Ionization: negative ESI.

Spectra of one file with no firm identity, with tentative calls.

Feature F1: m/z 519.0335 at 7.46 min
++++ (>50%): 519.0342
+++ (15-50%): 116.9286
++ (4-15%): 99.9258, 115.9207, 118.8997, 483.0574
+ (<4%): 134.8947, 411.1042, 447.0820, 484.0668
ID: Reads as inorganic or metal-containing ion.

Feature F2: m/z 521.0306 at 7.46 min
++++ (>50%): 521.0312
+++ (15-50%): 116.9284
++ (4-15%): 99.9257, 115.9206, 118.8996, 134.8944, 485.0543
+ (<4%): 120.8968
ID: Reads as inorganic or metal-containing ion.

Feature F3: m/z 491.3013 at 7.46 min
++++ (>50%): 429.3011 [C27H41O4- (loss of CH2O3)], 491.3023 [C28H43O7- (precursor)]
++ (4-15%): 107.0504 [C7H7O-], 261.2224 [C18H29O-], 367.3006 [C26H39O-]
ID: Ion formula probably C28H43O7-. Class: Steroids and steroid derivatives.

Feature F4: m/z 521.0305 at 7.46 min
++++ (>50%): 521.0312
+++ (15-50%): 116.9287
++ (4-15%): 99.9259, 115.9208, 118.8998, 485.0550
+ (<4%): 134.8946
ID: Reads as inorganic or metal-containing ion.

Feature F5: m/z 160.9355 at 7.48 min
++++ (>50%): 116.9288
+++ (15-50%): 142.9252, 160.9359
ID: Reads as inorganic or metal-containing ion.

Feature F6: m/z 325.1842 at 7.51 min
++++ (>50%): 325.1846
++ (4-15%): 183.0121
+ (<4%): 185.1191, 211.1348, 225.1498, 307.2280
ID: Candidate ion formulas, none certain: C18H29O3S-, score 0.15.

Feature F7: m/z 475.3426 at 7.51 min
++++ (>50%): 475.3451 [C29H47O5- (precursor)]
+++ (15-50%): 59.0135 [C2H3O2-], 443.3167 [C28H43O4- (loss of CH4O)]
++ (4-15%): 339.2694 [C24H35O-]
ID: Likely formula C29H48O5 ([M-H]-, ion C29H47O5-).

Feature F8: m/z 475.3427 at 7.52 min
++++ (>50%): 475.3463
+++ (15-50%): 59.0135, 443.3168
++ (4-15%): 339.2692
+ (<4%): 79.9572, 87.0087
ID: Mass differences fit CH4O to 443.3168. Candidate ion formulas, none certain: C29H47O5-, score 0.90. Top candidate: [M-H]- of C29H48O5. If C29H47O5-: main product ions: 443.3168 C28H43O4-, 339.2692 C24H35O-, 87.0087 C3H3O3-, 59.0135 C2H3O2-.

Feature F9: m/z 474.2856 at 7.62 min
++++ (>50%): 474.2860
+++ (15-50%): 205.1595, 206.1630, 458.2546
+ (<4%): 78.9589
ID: The ion is C28H42O4P-. What was isolated is the M+1 isotope of that ion.

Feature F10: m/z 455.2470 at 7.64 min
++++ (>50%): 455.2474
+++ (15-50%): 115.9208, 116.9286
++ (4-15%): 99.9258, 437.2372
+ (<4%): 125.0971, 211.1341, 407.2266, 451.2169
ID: Mass differences fit H2O to 437.2372. Fragments with one fitting formula: 125.0971 C8H13O-.

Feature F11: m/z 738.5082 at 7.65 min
++++ (>50%): 279.2329 [C18H31O2-]
+++ (15-50%): 78.9590 [O3P-], 738.5056 [C41H73NO8P- (precursor)]
++ (4-15%): 280.2362
ID: Likely formula C41H74NO8P ([M-H]-, ion C41H73NO8P-). Class: Glycerophospholipids.

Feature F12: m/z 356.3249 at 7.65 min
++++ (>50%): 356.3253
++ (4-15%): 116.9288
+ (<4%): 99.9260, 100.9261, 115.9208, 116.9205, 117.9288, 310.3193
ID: Ion formula probably C22H43O3-. What was isolated is the M+1 isotope of that ion.

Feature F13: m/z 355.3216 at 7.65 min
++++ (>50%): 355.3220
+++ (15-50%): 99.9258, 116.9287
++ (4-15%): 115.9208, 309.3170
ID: Ion formula probably C22H43O3-.

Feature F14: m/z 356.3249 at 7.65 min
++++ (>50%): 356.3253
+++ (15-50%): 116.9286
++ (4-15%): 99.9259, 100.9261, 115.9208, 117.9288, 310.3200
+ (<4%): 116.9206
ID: Ion formula probably C22H43O3-. What was isolated is the M+1 isotope of that ion.

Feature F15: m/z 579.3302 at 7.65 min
++++ (>50%): 78.9589 [O3P-]
+++ (15-50%): 255.2331 [C16H31O2-], 579.3304 [C28H52O10P- (precursor)]
++ (4-15%): 125.0972 [C8H13O-], 152.9959 [C3H6O5P-]
ID: Likely the lipid PA 25:1;O2 (C28H53O10P, [M-H]-).

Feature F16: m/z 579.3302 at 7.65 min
++++ (>50%): 78.9589 [O3P-]
+++ (15-50%): 579.3301 [C28H52O10P- (precursor)]
++ (4-15%): 125.0971 [C8H13O-], 152.9959 [C3H6O5P-], 255.2330 [C16H31O2-]
ID: Likely the lipid PA 25:1;O2 (C28H53O10P, [M-H]-).

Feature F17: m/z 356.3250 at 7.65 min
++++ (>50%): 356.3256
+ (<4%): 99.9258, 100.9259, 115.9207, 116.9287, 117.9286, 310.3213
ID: Ion formula probably C22H43O3-. What was isolated is the M+1 isotope of that ion.

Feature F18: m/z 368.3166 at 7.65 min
++++ (>50%): 368.3173 [C22H42NO3- (precursor)]
+++ (15-50%): 130.0874 [C6H12NO2-]
++ (4-15%): 300.2628
+ (<4%): 324.3280 [C21H42NO- (loss of CO2)]
ID: [M-H]- of C22H43NO3; a weak lead is Leu-C16:0, CCCCCCCCCCCCCCCC(=O)NC(CC(C)C)C(=O)O or something close to it. Class: Carboxylic acids and derivatives.
Ranked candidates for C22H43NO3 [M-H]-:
Leu-C16:0, CCCCCCCCCCCCCCCC(=O)NC(CC(C)C)C(=O)O 0.51
N-Palmitoyl isoleucine, CCCCCCCCCCCCCCCC(=O)NC(C(=O)O)C(C)CC 0.14
6-(hexadecanoylamino)hexanoic acid, CCCCCCCCCCCCCCCC(=O)NCCCCCC(=O)O 0.09
2-(hexadecanoylamino)hexanoic acid, CCCCCCCCCCCCCCCC(=O)NC(CCCC)C(=O)O 0.04
other 0.22

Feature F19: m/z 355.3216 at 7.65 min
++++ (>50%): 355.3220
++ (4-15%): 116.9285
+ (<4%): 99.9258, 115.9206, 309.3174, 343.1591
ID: Ion formula probably C22H43O3-.

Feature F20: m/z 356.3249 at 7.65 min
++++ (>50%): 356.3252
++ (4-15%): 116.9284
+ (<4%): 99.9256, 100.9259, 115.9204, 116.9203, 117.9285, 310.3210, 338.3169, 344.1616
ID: Ion formula probably C22H43O3-. What was isolated is the M+1 isotope of that ion.

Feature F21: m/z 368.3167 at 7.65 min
++++ (>50%): 368.3174 [C22H42NO3- (precursor)]
+++ (15-50%): 130.0874 [C6H12NO2-]
+ (<4%): 300.2628, 324.3283
ID: [M-H]- of C22H43NO3; a weak lead is Leu-C16:0, CCCCCCCCCCCCCCCC(=O)NC(CC(C)C)C(=O)O or something close to it. Class: Carboxylic acids and derivatives.
Ranked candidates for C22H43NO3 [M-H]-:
Leu-C16:0, CCCCCCCCCCCCCCCC(=O)NC(CC(C)C)C(=O)O 0.51
N-Palmitoyl isoleucine, CCCCCCCCCCCCCCCC(=O)NC(C(=O)O)C(C)CC 0.14
6-(hexadecanoylamino)hexanoic acid, CCCCCCCCCCCCCCCC(=O)NCCCCCC(=O)O 0.09
2-(hexadecanoylamino)hexanoic acid, CCCCCCCCCCCCCCCC(=O)NC(CCCC)C(=O)O 0.04
other 0.22

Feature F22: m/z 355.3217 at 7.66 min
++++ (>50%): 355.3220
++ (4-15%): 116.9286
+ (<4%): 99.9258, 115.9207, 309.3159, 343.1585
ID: Ion formula probably C22H43O3-.
